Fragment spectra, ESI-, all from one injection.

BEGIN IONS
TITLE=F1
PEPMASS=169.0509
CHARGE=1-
122.8940 6
125.0607 100 C7H9O2- loss of CO2
169.0507 33 C8H9O4- (precursor)
END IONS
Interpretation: Ion C8H9O4-, likely [M-H]- of C8H10O4; structure open. Eluted at 6.6 min. Collision energy 30.
Possible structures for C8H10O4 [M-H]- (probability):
  4-Carboxymethyl-2,4-dimethylbut-2-en-1, CC1=CC(C)(CC(=O)O)OC1=O, p=0.07
  cyclohex-3-ene-1,3-dicarboxylic acid, O=C(O)C1=CCCC(C(=O)O)C1, p=0.04
  3,4,5,6-Tetrahydrophthalic acid, O=C(O)C1=C(C(=O)O)CCCC1, p=0.04
  none of these, p=0.85

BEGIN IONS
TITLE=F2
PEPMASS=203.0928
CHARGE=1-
59.0139 100 C2H3O2-
69.3455 6
99.0817 11 C6H11O-
143.0715 8 C7H11O3- loss of C2H4O2
END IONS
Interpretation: Ion formula C9H15O5-; adduct and structure open. Eluted at 6.6 min. Collision energy 30.

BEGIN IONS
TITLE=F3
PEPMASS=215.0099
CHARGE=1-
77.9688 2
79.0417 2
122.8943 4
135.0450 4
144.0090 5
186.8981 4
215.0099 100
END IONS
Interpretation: Ion formula probably C10H3N2O4-. Eluted at 7.1 min. Collision energy 30.

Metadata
MS platform: Thermo Scientific Q Exactive Plus
